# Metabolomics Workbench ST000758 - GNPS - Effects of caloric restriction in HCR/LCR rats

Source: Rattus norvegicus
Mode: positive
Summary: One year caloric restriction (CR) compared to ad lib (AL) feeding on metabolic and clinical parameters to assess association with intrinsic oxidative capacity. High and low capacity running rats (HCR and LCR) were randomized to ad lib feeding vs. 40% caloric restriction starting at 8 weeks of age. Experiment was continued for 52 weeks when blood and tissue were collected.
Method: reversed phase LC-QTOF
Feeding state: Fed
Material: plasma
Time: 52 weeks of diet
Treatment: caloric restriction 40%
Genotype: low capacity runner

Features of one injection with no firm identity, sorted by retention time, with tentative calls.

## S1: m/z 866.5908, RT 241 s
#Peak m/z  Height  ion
866.5863  100  precursor
848.5777  51  C48H83NO9P+ (loss of H2O)
830.5695  49  C48H81NO8P+ (loss of 2 H2O)
184.0727  17  C5H15NO4P+
740.4871  1
738.5065  1
700.4402  1
738.5255  1
807.5260  1
827.9074  1
807.4745  1
863.7906  1
Assignment: A weak lead: PC 40:6;O2, C48H84NO10P, [M+H]+.

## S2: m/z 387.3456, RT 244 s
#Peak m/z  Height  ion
369.3364  100  C23H45O3+ (loss of H2O)
370.3482  44
327.0890  41
85.0661  9
135.1192  8
67.0577  4
59.0585  3
85.0783  2
76.0779  2
Assignment: A weak lead: MG 20:0, C23H46O4, [M+H]+. This scan alone may not settle the call.

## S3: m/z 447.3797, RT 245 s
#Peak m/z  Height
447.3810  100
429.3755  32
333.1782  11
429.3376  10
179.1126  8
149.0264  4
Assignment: Tentative composition C29H51O3+. This scan alone may not settle the call.

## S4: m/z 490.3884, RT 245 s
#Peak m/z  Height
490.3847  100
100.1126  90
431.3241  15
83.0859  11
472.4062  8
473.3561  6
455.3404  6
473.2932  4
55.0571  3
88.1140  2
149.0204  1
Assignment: Low-mass fragments fit 100.1126 C6H14N+, 83.0859 C6H11+. Ranked ion formulas (unconfirmed): C30H52NO4+ (50% of fragment height).

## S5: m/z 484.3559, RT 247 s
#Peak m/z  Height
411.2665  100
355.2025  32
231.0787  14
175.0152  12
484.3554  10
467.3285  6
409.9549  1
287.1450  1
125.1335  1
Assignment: Ranked ion formulas (unconfirmed): C27H51NO4P+ (92% of fragment height); C29H46N3O3+ (92% of fragment height). Under C27H51NO4P+: fragments: 467.3285 C27H48O4P+, 411.2665 C23H40O4P+, 355.2025 C19H32O4P+, 231.0787 C10H16O4P+, 175.0152 C6H8O4P+.

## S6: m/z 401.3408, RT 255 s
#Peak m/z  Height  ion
401.3434  100  precursor
383.3321  36  C27H43O+ (loss of H2O)
289.0686  9
365.3240  6
229.1565  4
145.1051  4
149.1334  4  C11H17+
301.1296  3
253.1981  2
141.0505  2
149.0241  2
175.1061  2
59.0621  2
325.2885  2  C24H37+ (loss of C3H8O2)
Assignment: Ion C27H45O2+, likely [M+H]+ of C27H44O2; structure open.
Chance of each structure for C27H44O2 [M+H]+: alfacalcidol, C=C1C(=CC=C2CCCC3(C)C2CCC3C(C)CCCC(C)C)CC(O)CC1O, p=32%; Colestolone, CC(C)CCCC(C)C1CC(=O)C2=C3CCC4CC(O)CCC4(C)C3CCC21C, p=8%; Cholesta-5,7-diene-1,3-diol, CC(C)CCCC(C)C1CCC2C3=CC=C4CC(O)CC(O)C4(C)C3CCC21C, p=5%; other, p=55%

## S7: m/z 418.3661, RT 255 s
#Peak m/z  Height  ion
401.3413  100  C27H45O2+ (loss of NH3)
383.3312  29  C27H43O+ (loss of H2O + NH3)
418.3670  16  precursor
365.3211  7  C27H41+ (loss of 2 H2O + NH3)
184.0722  4
355.3382  4  C26H43+ (loss of CH5NO2)
271.2053  2
159.1197  2
175.1133  2
217.1618  2
203.1391  2
401.2238  2
410.1784  2
157.1022  2
Assignment: Tentatively 7-Oxocholesterol, CC(C)CCCC(C)C1CCC2C3C(=O)C=C4CC(O)CCC4(C)C3CCC12C (C27H44O2, [M+NH4]+). Likely class: Steroids and steroid derivatives.
Chance of each structure for C27H44O2 [M+NH4]+: 7-Oxocholesterol, CC(C)CCCC(C)C1CCC2C3C(=O)C=C4CC(O)CCC4(C)C3CCC12C, p=52%; CC(C)CCCC(C)C1CCC2C3CC(O)C4=CC(=O)CCC4(C)C3CCC12C, p=11%; CC(C)CCCC(C)C1CCC2C3CCC45OC4C(=O)CCC5(C)C3CCC12C, p=6%; CC(C)CCCC(C)C1CCC2C3CC(O)=C4CC5OC5CC4(C)C3CCC12C, p=3%; other, p=28%

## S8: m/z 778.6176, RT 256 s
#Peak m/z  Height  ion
371.3164  100  C22H43O4+
391.2838  45  C24H39O4+
388.3427  32  C22H46NO4+
616.1718  13
259.1931  12  C17H25NO+•
149.0242  10  C8H5O3+
241.1803  8  C14H25O3+
184.0725  8
760.5662  7
129.0547  6  C6H9O3+
167.0347  5  C8H7O4+
147.0679  5
261.1461  4
279.1610  3
Assignment: Tentative composition C46H84NO8+. This ion alone may not settle the call.

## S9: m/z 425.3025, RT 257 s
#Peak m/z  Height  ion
425.3051  100  precursor
369.2428  37  C24H33O3+ (loss of C4H8)
245.1558  10
151.1496  7
311.1641  5  C20H23O3+
312.1882  4
239.1545  3
341.2476  3  C23H33O2+ (loss of C5H8O)
397.3120  3  C27H41O2+ (loss of CO)
368.2302  3
381.1629  2
313.1739  2
213.1525  2
339.2639  2
Assignment: Tentative composition C28H41O3+. This scan alone may not settle the call.

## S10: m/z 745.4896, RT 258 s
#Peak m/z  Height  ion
219.1746  100  C15H23O+
745.4893  96  precursor
728.4633  14  C44H62N3O6+ (loss of NH3)
163.1121  4  C11H15O+
672.3971  2
203.1428  2
672.4231  1
560.2792  1
Assignment: Tentatively CC(C)(C)c1cc(Cn2c(=O)n(Cc3cc(C(C)(C)C)c(O)c(C(C)(C)C)c3)c(=O)n(Cc3cc(C(C)(C)C)c(O)c(C(C)(C)C)c3)c2=O)ccc1O (C44H61N3O6, [M+NH4]+). Likely class: Benzene and substituted derivatives.
Chance of each structure for C44H61N3O6 [M+NH4]+: CC(C)(C)c1cc(Cn2c(=O)n(Cc3cc(C(C)(C)C)c(O)c(C(C)(C)C)c3)c(=O)n(Cc3cc(C(C)(C)C)c(O)c(C(C)(C)C)c3)c2=O)ccc1O, p=67%; other, p=33%

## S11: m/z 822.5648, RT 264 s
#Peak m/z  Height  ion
822.5652  100  precursor
804.5542  99  C46H79NO8P+ (loss of H2O)
184.0741  23  C5H15NO4P+
763.4882  2
639.4977  1
Assignment: Probably PC 38:6;O, C46H80NO9P, as [M+H]+.

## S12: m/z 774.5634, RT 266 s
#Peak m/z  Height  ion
756.5515  100  C42H79NO8P+ (loss of H2O)
774.5605  43  precursor
184.0739  23  C5H15NO4P+
754.1240  1
Assignment: Probably PC 34:2;O, C42H80NO9P, as [M+H]+.

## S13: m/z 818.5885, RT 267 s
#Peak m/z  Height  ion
818.5895  100  precursor
184.0737  14  C5H15NO4P+
800.5776  10  C44H83NO9P+ (loss of H2O)
718.5016  3  C38H73NO9P+
678.4713  1  C35H69NO9P+
815.9605  1
782.5673  1  C44H81NO8P+ (loss of 2 H2O)
Assignment: Ion C44H85NO10P+, likely [M+H]+ of C44H84NO10P; structure open.

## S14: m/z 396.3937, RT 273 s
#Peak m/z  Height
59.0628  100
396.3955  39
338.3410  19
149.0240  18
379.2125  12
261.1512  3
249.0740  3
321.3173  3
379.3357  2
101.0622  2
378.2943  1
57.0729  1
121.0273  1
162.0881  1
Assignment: Tentative composition C24H50N3O+. This ion alone may not settle the call. Some main peaks are unassigned, so the spectrum may be mixed.

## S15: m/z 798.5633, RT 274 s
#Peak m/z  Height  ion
780.5526  100  C44H79NO8P+ (loss of H2O)
798.5633  69  precursor
184.0733  24  C5H15NO4P+
391.2835  4
Assignment: Ion C44H81NO9P+, likely [M+H]+ of C44H80NO9P; structure open. Likely class: Glycerophospholipids.

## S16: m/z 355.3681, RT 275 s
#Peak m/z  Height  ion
338.3419  100  C22H44NO+ (loss of NH3)
321.3159  36
303.3051  19
135.1169  5  C10H15+
97.1019  5  C7H13+
83.0872  5
69.0720  4
149.1332  4  C11H17+
121.1019  3
57.0727  3
163.1485  3
95.0867  3
282.2791  3
81.0716  3
Assignment: Tentative composition C22H47N2O+.

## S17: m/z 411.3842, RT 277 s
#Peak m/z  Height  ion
411.3837  100  precursor
109.1013  90  C8H13+
393.3716  21  C26H49O2+ (loss of H2O)
127.1119  19  C8H15O+
149.0227  15
67.0565  12
394.2360  10
150.0264  9
394.3014  7
74.0978  6
81.0710  6  C6H9+
394.3421  4
57.0730  4
151.0247  4
Assignment: Tentative composition C26H51O3+. This scan alone may not settle the call.
Chance of each structure for C26H50O3 [M+H]+: 6-(oxiran-2-yl)hexyl octadecanoate, CCCCCCCCCCCCCCCCCC(=O)OCCCCCCC1CO1, p=7%; 5-(6-oxotridecan-5-yloxy)tridecan-6-one, CCCCCCCC(=O)C(CCCC)OC(CCCC)C(=O)CCCCCCC, p=3%; other, p=90%

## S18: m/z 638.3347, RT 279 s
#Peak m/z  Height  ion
621.3101  100  C33H51O7P2+ (loss of NH3)
509.1855  22  C25H35O7P2+
638.3367  18  precursor
565.2476  17  C29H43O7P2+ (loss of C4H11N)
453.1233  6  C21H27O7P2+
335.1768  5
279.1147  3
223.0517  3
271.2065  2
Assignment: Tentative composition C33H54NO7P2+.
Chance of each structure for C33H50O7P2 [M+NH4]+: CC(C)(C)c1ccc(OP2OCC3(CO2)COP(=O)(Oc2ccc(C(C)(C)C)cc2C(C)(C)C)OC3)c(C(C)(C)C)c1, p=39%; other, p=61%

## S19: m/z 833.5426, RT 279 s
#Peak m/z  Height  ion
833.5424  100  precursor
592.2659  16  C28H44NNaO9P+
417.1594  13
648.3273  9  C32H52NNaO9P+
704.3877  6  C36H60NNaO9P+
219.1746  5  C15H23O+
486.2256  4
801.5845  4
798.5004  4
184.0723  3  C9H12O4+•
742.4384  3
815.5915  3
498.2200  2
783.5679  2
Assignment: Tentative composition C44H79N2NaO9P+. This ion alone may not settle the call.

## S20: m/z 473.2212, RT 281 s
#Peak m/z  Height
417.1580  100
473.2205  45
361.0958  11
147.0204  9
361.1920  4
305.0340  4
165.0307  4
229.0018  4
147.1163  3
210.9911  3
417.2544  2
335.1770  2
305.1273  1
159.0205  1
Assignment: Mass differences fit C4H8 to 417.1580. Ranked ion formulas (unconfirmed): C23H39O6P2+ (96% of fragment height).

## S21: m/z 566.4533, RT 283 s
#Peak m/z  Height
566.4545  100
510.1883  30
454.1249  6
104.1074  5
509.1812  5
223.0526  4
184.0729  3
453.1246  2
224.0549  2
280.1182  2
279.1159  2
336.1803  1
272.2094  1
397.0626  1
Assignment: Tentative composition C30H65NO6P+.

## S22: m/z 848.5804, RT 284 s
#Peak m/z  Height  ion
848.5766  100  precursor
830.5688  97  C48H81NO8P+ (loss of H2O)
184.0734  22  C5H15NO4P+
621.3139  8
228.1954  3
Assignment: Probably PC 40:7;O, C48H82NO9P, as [M+H]+.

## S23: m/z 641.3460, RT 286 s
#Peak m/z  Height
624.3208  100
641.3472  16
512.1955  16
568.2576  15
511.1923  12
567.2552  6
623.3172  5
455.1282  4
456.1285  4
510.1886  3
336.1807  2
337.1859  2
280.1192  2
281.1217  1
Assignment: Mass differences fit NH3 to 624.3208.

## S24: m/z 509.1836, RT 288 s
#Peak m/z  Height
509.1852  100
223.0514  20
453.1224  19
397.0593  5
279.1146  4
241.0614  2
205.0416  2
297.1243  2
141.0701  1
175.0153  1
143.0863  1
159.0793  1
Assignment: Reads as metal adduct ion.

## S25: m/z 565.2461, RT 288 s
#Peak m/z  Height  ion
565.2471  100  precursor
509.1848  72  C25H35O7P2+ (loss of C4H8)
453.1217  18  C21H27O7P2+
223.0516  15  C11H12O3P+
279.1147  10  C15H20O3P+
335.1766  6
271.2049  4  C19H27O+
397.0611  4  C17H19O7P2+
215.1429  3
241.0617  2
297.1264  2
524.3793  1
205.0417  1
243.1736  1
Assignment: Tentative composition C29H43O7P2+.

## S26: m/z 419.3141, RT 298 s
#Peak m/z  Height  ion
149.0236  100  C8H5O3+
419.3147  84  precursor
275.1640  26  C17H23O3+
127.1488  16  C9H19+
71.0873  15
85.1034  14
293.1758  14  C17H25O4+
341.1786  12
328.2929  10
57.0727  9
359.1884  6
342.1771  5
346.3070  5
402.3367  5
Assignment: [M+H]+ of C26H42O4; a weak lead is Diisononyl phthalate, CC(C)CCCCCCOC(=O)c1ccccc1C(=O)OCCCCCCC(C)C or something close to it. This scan alone may not settle the call.
Chance of each structure for C26H42O4 [M+H]+: Diisononyl phthalate, CC(C)CCCCCCOC(=O)c1ccccc1C(=O)OCCCCCCC(C)C, p=36%; Bis(3,5,5-trimethylhexyl) phthalate, CC(CCOC(=O)c1ccccc1C(=O)OCCC(C)CC(C)(C)C)CC(C)(C)C, p=8%; Dinonyl phthalate, CCCCCCCCCOC(=O)c1ccccc1C(=O)OCCCCCCCCC, p=3%; bis(3,4,4-trimethylhexyl) benzene-1,2-dicarboxylate, CCC(C)(C)C(C)CCOC(=O)c1ccccc1C(=O)OCCC(C)C(C)(C)CC, p=3%; bis(4,5,5-trimethylhexyl) benzene-1,2-dicarboxylate, CC(CCCOC(=O)c1ccccc1C(=O)OCCCC(C)C(C)(C)C)C(C)(C)C, p=3%; other, p=47%

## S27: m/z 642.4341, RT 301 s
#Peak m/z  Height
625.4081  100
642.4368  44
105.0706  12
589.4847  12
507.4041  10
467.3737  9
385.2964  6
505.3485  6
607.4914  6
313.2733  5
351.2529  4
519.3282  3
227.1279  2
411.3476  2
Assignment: Mass differences fit NH3 to 625.4081. Low-mass fragments fit 105.0706 C8H9+. Ranked ion formulas (unconfirmed): C33H60N3O9+ (79% of fragment height); C36H61NNaO7+ (79% of fragment height).

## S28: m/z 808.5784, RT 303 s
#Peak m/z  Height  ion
808.5818  100  precursor
790.5743  23  C46H81NO7P+ (loss of H2O)
184.0736  11  C5H15NO4P+
625.5401  2
749.5279  2
772.5432  1
773.5416  1
791.5269  1
369.3517  1
755.5378  1
Assignment: Ion C46H83NO8P+, likely [M+H]+ of C46H82NO8P; structure open. Likely class: Glycerophospholipids.

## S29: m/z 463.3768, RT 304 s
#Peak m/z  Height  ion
463.3773  100  precursor
445.3667  65  C29H49O3+ (loss of H2O)
177.0889  16
427.3608  8
446.1212  7
179.0667  7
399.3567  6
403.3528  6
430.0901  6
417.3727  5  C28H49O2+ (loss of CH2O2)
167.0695  5
139.0742  3
137.0655  3
193.0829  3
Assignment: Ion C29H51O4+, likely [M+H]+ of C29H50O4; structure open. This scan alone may not settle the call.
Chance of each structure for C29H50O4 [M+H]+: Alpha-Tocospiro A, CC(=O)C1(O)C(C)=C(C)C(=O)C12CCC(C)(CCCC(C)CCCC(C)CCCC(C)C)O2, p=20%; CC(=O)C12OC(C)(CCCC(C)CCCC(C)CCCC(C)C)CCC1(O)C(=O)C(C)=C2C, p=8%; CC1=C2CCC(C)(CCCC(C)CCCC(C)CCCC(C)C)OC23OC3(C)C(C)(O)C1=O, p=6%; other, p=66%
